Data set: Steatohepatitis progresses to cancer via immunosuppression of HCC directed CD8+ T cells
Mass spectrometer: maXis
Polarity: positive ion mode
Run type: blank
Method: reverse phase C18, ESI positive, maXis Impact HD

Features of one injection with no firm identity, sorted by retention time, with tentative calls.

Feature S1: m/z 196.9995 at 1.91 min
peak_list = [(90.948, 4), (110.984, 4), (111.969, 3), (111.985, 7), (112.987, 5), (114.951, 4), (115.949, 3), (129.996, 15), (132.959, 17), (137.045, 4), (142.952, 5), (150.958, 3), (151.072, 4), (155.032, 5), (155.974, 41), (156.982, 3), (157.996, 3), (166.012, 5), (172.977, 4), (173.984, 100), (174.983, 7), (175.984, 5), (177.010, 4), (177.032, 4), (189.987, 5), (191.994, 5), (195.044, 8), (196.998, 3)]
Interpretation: Reads as inorganic or metal-containing ion. (p = 0.80)

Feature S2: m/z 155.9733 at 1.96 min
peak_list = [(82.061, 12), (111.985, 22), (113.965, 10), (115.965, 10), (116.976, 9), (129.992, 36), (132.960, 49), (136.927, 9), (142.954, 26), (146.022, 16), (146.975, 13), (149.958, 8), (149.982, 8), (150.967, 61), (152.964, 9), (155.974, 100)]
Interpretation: Reads as inorganic or metal-containing ion. (p = 0.80)

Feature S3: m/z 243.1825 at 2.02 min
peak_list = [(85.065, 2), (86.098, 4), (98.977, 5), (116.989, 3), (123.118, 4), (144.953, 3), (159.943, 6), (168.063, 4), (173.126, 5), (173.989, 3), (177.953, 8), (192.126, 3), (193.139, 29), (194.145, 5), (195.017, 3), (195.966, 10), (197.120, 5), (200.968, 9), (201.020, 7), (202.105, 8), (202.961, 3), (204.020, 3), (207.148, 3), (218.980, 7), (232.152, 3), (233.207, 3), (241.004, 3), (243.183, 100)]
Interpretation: Formula: undetermined. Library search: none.

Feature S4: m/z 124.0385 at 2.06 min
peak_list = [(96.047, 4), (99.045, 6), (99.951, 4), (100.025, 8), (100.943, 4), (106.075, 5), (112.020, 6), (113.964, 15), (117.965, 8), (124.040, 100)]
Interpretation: Tentative composition C6H6NO2+. This scan alone may not settle the call.

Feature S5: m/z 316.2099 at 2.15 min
peak_list = [(84.080, 1, "C5H10N+"), (102.092, 1, "C5H12NO+"), (137.102, 2), (146.862, 2), (159.064, 6, "C7H11O4+"), (171.015, 2), (176.091, 8, "C7H14NO4+"), (181.998, 2), (202.898, 2), (205.877, 2), (207.122, 2, "C9H19O5+"), (216.123, 27, "C10H18NO4+"), (217.122, 3, "C14H17O2+"), (236.154, 2), (239.149, 2), (247.013, 2), (247.973, 2), (255.112, 2), (255.191, 2), (260.160, 2), (269.135, 2), (272.227, 2), (273.016, 3), (275.146, 1), (280.236, 2), (284.110, 2), (304.047, 2), (316.211, 100, "C16H30NO5+ (precursor)")]
Interpretation: Tentative composition C16H30NO5+. This scan alone may not settle the call. (p = 0.71).
Chance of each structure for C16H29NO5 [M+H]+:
  28% COC(=O)CCC(=O)OCCN1C(C)(C)CC(O)CC1(C)C
  9% C=C(CC(=O)OC)OOCCN1C(C)(C)CC(O)CC1(C)C
  63% other

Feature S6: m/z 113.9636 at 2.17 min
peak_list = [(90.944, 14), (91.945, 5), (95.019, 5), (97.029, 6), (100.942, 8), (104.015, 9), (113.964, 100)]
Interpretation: Reads as inorganic or metal-containing ion. This scan alone may not settle the call. (p = 0.73)

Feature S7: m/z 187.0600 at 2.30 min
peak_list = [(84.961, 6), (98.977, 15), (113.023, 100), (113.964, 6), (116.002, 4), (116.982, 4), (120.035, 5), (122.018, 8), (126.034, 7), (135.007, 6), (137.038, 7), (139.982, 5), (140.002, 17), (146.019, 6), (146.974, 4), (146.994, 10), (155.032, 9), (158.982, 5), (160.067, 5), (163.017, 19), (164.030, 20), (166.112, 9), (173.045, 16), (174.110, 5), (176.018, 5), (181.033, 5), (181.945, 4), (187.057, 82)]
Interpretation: Candidate ion formulas, none certain: C8H11O5+ (28% of fragment height). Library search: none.

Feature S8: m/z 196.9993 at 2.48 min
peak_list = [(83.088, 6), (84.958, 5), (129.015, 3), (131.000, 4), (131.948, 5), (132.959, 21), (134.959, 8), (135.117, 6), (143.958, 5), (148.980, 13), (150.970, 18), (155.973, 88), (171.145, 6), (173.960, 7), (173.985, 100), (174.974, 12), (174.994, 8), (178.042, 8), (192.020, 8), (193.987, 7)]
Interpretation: Reads as inorganic or metal-containing ion. (p = 0.80)

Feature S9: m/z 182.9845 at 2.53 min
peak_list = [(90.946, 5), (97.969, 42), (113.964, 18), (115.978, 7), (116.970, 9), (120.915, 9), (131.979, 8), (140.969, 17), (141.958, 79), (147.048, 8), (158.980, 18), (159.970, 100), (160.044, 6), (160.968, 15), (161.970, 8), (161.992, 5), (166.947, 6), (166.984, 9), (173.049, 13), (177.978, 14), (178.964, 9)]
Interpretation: Reads as inorganic or metal-containing ion. (p = 0.80)

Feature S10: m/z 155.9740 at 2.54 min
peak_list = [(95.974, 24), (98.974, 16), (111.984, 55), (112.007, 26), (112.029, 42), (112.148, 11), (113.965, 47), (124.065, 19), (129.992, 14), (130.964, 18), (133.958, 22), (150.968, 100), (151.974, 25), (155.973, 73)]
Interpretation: Reads as inorganic or metal-containing ion. This scan alone may not settle the call. (p = 0.70)

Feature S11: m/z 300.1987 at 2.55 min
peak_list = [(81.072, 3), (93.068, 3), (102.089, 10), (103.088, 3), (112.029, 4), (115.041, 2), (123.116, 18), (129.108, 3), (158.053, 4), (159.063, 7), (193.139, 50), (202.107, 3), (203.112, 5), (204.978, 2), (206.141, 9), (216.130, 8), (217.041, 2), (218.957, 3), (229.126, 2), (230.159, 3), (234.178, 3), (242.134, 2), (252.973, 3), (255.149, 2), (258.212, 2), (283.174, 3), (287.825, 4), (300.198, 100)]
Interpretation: Tentative composition C12H30NO7+. This spectrum alone may not be enough to confirm it.

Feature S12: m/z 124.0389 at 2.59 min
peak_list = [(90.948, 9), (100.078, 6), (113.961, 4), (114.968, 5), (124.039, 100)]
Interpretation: Composition C6H6NO2+; not identified further. This scan alone may not settle the call.

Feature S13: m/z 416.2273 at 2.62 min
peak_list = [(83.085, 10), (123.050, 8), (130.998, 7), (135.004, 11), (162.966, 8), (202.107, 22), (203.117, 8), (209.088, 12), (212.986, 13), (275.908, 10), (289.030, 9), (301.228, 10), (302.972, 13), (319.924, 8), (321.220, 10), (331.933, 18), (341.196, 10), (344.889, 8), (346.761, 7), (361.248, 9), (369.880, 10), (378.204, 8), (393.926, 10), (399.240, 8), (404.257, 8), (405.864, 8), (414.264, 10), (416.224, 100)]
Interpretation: Tentative composition C20H34NO8+. This scan alone may not settle the call.

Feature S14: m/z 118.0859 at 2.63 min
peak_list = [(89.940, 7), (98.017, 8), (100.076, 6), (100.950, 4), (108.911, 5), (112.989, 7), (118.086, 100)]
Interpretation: Tentative composition C5H12NO2+.

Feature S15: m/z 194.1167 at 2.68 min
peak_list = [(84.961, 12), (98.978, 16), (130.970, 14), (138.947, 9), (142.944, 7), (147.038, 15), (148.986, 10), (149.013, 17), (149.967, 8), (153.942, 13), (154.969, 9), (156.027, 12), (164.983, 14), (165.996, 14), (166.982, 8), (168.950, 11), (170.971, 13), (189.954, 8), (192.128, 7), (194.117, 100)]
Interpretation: Tentative composition C11H16NO2+. This scan alone may not settle the call. Some main peaks are unassigned, so the spectrum may be mixed.

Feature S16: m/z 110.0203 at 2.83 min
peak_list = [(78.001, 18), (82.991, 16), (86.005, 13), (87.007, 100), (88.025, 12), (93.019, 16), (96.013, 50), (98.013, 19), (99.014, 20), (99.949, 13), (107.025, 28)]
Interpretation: Probably not a sample metabolite as such: magnesium adduct ion, MgC2H7O2Na+. This scan alone may not settle the call. (p = 0.80)

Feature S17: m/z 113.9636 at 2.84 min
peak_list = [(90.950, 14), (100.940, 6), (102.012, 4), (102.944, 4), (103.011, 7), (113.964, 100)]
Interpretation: Probably not a sample metabolite as such: iron adduct ion, FeC2H4NO+. This scan alone may not settle the call. (p = 0.88)

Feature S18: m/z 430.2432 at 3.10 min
peak_list = [(95.087, 2, "C7H11+"), (100.048, 1), (115.037, 3, "C5H7O3+"), (123.115, 5), (145.970, 1), (159.065, 3, "C7H11O4+"), (160.067, 1), (176.091, 6, "C7H14NO4+"), (184.992, 1), (216.122, 30, "C10H18NO4+"), (217.124, 3), (242.144, 4), (243.148, 1), (246.890, 1), (258.033, 1), (287.156, 1), (301.213, 1, "C20H29O2+"), (321.102, 1), (321.163, 1), (329.120, 1), (331.959, 2), (339.010, 1), (350.911, 1), (359.010, 2), (373.106, 2), (385.203, 1), (397.285, 1), (430.244, 100, "C21H36NO8+ (precursor)")]
Interpretation: Tentatively COC(=O)CCC(=O)OCCN1C(C)(C)CC(OC(=O)CCC(=O)OC)CC1(C)C (C21H35NO8, [M+H]+). This scan alone may not settle the call. (p = 0.61).
Chance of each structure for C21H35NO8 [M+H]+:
  61% COC(=O)CCC(=O)OCCN1C(C)(C)CC(OC(=O)CCC(=O)OC)CC1(C)C
  39% other

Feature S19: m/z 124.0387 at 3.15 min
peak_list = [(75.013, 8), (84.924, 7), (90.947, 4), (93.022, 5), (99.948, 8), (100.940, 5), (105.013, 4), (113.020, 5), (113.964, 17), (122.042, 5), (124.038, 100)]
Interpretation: Composition C6H6NO2+; not identified further. This scan alone may not settle the call.
